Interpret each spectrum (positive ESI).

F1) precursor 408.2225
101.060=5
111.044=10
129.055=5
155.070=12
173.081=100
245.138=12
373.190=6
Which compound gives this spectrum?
Small ions: 173.081 C8H13O4+, 155.070 C8H11O3+, 111.044 C6H7O2+. No confident formula. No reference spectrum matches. RT 6.6 min.

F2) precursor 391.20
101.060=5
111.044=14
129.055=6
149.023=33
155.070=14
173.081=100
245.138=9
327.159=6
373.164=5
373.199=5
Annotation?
Small ions: 155.070 C8H11O3+, 129.055 C6H9O3+, 111.044 C6H7O2+. No confident formula. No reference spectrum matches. RT 6.6 min.

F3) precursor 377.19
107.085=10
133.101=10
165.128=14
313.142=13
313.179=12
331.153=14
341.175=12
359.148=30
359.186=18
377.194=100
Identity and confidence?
Small ions: 165.128 C11H17O+, 133.101 C10H13+, 107.085 C8H11+. No confident formula. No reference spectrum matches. RT 6.6 min.

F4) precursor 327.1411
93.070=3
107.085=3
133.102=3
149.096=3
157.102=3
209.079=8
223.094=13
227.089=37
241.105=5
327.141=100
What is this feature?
Small ions: 157.102 C12H13+, 149.096 C10H13O+, 133.102 C10H13+, 107.085 C8H11+, 93.070 C7H9+. No confident formula. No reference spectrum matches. RT 6.6 min.

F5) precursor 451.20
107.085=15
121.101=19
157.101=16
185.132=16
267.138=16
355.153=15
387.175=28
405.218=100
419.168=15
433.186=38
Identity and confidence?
Small ions: 157.101 C12H13+, 121.101 C9H13+, 107.085 C8H11+. No confident formula. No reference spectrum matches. RT 6.6 min.

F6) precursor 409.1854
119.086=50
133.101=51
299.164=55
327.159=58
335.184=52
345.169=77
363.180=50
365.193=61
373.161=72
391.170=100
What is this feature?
Small ions: 133.101 C10H13+, 119.086 C9H11+. No confident formula. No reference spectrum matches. RT 6.6 min.

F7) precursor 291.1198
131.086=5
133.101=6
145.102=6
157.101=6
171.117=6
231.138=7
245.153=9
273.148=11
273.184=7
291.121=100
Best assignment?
Small ions: 145.102 C11H13+, 133.101 C10H13+, 131.086 C10H11+. No confident formula. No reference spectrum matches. RT 6.7 min.

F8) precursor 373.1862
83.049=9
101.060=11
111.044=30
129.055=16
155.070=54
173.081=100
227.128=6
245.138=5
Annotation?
Small ions: 173.081 C8H13O4+, 155.070 C8H11O3+, 129.055 C6H9O3+, 111.044 C6H7O2+, 101.060 C5H9O2+, 83.049 C5H7O+. No confident formula. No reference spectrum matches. RT 6.7 min.

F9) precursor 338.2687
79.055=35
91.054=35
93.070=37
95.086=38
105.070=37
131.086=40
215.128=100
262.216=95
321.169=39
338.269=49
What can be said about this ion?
Small ions: 131.086 C10H11+, 105.070 C8H9+, 95.086 C7H11+, 93.070 C7H9+, 91.054 C7H7+, 79.055 C6H7+. Commonly read as 91.054 (benzyl or tropylium), though other structures fit. No confident formula. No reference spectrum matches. RT 6.8 min.

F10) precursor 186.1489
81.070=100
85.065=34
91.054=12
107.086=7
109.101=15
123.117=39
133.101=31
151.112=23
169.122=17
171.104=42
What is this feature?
Small ions: 169.122 C10H17O2+, 123.117 C9H15+, 109.101 C8H13+, 85.065 C5H9O+, 81.070 C6H9+. No confident formula. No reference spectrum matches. RT 6.8 min.

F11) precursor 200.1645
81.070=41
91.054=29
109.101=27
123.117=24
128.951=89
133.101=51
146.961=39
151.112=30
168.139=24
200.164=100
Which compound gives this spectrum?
Small ions: 168.139 C10H18NO+, 123.117 C9H15+, 109.101 C8H13+, 81.070 C6H9+. No confident formula. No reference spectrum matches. RT 6.8 min.

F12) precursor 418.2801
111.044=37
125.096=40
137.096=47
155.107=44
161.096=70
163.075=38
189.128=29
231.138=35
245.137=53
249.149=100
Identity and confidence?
Small ions: 155.107 C9H15O2+, 137.096 C9H13O+, 125.096 C8H13O+, 111.044 C6H7O2+. No confident formula. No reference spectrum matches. RT 6.8 min.

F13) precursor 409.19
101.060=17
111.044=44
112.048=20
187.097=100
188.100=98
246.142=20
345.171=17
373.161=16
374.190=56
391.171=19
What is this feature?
Probably not a sample metabolite as such: calcium adduct ion, CaC17H36NO5Cl+. This scan alone may not settle the call. RT 6.9 min.

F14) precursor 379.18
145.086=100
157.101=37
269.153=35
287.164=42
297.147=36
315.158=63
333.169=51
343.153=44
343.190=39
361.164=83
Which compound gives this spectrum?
Probably not a sample metabolite as such: calcium adduct ion, CaC16H34NO4Cl+. RT 6.9 min.

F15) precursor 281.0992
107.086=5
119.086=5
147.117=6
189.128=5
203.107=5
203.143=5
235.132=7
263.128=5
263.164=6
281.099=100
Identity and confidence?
Small ions: 119.086 C9H11+, 107.086 C8H11+. No confident formula. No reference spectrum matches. RT 6.9 min.

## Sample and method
Source given for the study: environmental samples
Mass spectrometer: Q Exactive
Study design: Non-targeted LC-MS/MS of dissolved organic matter extracted from coral reef seawater collected during a cruise across several reef sites. The design compares reef water samples from different sites, with system blanks as controls.
Run details: extract: PPL solid phase extraction; material: coral reef seawater dissolved organic matter; setting: coral reef
Title: Coral Reef DOM - HRAMP
MassIVE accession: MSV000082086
